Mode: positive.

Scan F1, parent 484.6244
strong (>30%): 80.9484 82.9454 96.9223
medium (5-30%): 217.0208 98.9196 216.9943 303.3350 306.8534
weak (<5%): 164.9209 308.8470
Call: Reads as inorganic or metal-containing ion. Eluted at 0.7 min.

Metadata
Source given for the study: environmental samples
Instrument: Q Exactive
Setting: shipboard incubation experiment
Material: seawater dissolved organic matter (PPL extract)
Method: LC-MS/MS positive mode, Q Exactive
Title: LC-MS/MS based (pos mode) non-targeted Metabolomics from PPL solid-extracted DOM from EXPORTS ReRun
